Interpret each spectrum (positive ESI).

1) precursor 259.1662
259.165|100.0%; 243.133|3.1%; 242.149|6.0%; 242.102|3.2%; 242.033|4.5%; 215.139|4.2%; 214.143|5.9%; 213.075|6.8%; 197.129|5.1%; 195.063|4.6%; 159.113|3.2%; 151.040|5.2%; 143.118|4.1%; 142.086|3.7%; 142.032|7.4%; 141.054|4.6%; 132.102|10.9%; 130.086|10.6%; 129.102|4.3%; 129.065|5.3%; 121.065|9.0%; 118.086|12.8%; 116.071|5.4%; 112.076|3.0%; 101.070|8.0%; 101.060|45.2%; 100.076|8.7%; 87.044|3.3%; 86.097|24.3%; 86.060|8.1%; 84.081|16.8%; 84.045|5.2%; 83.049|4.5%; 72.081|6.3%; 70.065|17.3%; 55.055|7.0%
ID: Composition C12H23N2O4+; not identified further. Class: Carboxylic acids and derivatives. This scan alone may not settle the call. Observed at 41 s.
Annotated peaks: 259.165 C12H23N2O4+ (precursor); 243.133 C11H19N2O4+ loss of CH4; 215.139 C10H19N2O3+ loss of C2H4O; 214.143 C11H20NO3+ loss of CH3NO; 197.129 C10H17N2O2+ loss of C2H6O2; 159.113 C7H15N2O2+; 143.118 C7H15N2O+; 142.086 C7H12NO2+; 141.054 C7H9O3+; 132.102 C6H14NO2+; 130.086 C6H12NO2+; 129.102 C6H13N2O+; 129.065 C5H9N2O2+; 121.065 C8H9O+; 118.086 C5H12NO2+; 116.071 C5H10NO2+; 112.076 C6H10NO+; 101.070 C4H9N2O+; 101.060 C5H9O2+; 100.076 C5H10NO+; 87.044 C4H7O2+; 86.097 C5H12N+; 86.060 C4H8NO+; 84.081 C5H10N+; 84.045 C4H6NO+; 83.049 C5H7O+; 72.081 C4H10N+; 70.065 C4H8N+; 55.055 C4H7+

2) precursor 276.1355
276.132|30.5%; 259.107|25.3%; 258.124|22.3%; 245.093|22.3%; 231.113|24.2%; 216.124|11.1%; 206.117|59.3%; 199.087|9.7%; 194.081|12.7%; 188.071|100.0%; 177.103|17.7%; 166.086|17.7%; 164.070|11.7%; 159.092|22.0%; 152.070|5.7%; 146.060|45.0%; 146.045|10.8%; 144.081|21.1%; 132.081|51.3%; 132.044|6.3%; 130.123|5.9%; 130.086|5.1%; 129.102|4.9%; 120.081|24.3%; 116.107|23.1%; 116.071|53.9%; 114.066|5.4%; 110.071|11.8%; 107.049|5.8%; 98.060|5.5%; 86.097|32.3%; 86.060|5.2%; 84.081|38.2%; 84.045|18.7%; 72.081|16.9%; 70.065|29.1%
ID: Ion C14H18N3O3+, likely [M+H]+ of C14H17N3O3; structure open. This scan alone may not settle the call. Observed at 66 s.
Candidates for C14H17N3O3 [M+H]+, with the chance of each: tryptophylalanine, CC(NC(=O)C(N)Cc1c[nH]c2ccccc12)C(=O)O 45%; Alanyl-tryptophan, CC(N)C(=O)NC(Cc1c[nH]c2ccccc12)C(=O)O 3%; none of these 52%
Annotated peaks: 276.132 C14H18N3O3+ (precursor); 259.107 C14H15N2O3+ loss of NH3; 258.124 C14H16N3O2+ loss of H2O; 245.093 C13H13N2O3+ loss of CH5N; 231.113 C13H15N2O2+ loss of CH3NO; 206.117 C12H16NO2+ loss of C2H2N2O; 199.087 C12H11N2O+ loss of C2H7NO2; 194.081 C10H12NO3+ loss of C4H6N2; 188.071 C11H10NO2+ loss of C3H8N2O; 177.103 C10H13N2O+ loss of C4H5NO2; 166.086 C9H12NO2+; 164.070 C9H10NO2+; 159.092 C10H11N2+; 152.070 C8H10NO2+; 146.060 C9H8NO+; 144.081 C10H10N+; 132.081 C9H10N+; 132.044 C8H6NO+; 130.086 C6H12NO2+; 129.102 C6H13N2O+; 120.081 C8H10N+; 116.107 C6H14NO+; 116.071 C5H10NO2+; 114.066 C4H8N3O+; 110.071 C5H8N3+; 107.049 C7H7O+; 98.060 C5H8NO+; 86.097 C5H12N+; 86.060 C4H8NO+; 84.081 C5H10N+; 84.045 C4H6NO+; 72.081 C4H10N+; 70.065 C4H8N+

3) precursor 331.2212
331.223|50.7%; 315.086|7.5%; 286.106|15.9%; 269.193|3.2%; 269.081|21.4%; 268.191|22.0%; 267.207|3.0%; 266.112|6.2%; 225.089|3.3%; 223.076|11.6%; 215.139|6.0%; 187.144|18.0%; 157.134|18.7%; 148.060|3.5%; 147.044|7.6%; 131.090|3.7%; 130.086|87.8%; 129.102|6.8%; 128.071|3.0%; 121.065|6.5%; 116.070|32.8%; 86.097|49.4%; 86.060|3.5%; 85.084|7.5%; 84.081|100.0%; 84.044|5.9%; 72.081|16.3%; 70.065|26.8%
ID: Tentative composition C16H31N2O5+. This scan alone may not settle the call. Observed at 81 s.
Annotated peaks: 331.223 C16H31N2O5+ (precursor); 268.191 C15H26NO3+ loss of CH5NO2; 215.139 C10H19N2O3+; 187.144 C9H19N2O2+; 157.134 C8H17N2O+; 147.044 C9H7O2+; 130.086 C6H12NO2+; 129.102 C6H13N2O+; 121.065 C8H9O+; 116.070 C5H10NO2+; 86.097 C5H12N+; 84.081 C5H10N+; 84.044 C4H6NO+; 72.081 C4H10N+; 70.065 C4H8N+

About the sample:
Sample origin: Mus musculus
Instrument: Q Exactive
Study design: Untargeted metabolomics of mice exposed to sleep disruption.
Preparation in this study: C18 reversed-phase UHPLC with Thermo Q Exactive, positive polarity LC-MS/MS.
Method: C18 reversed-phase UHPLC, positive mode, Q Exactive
Treatment: sleep disruption (group not specified)
Strain: C57BL/6N
Dataset: ONR MouseStudy
Keywords: Sleep disruption
Repository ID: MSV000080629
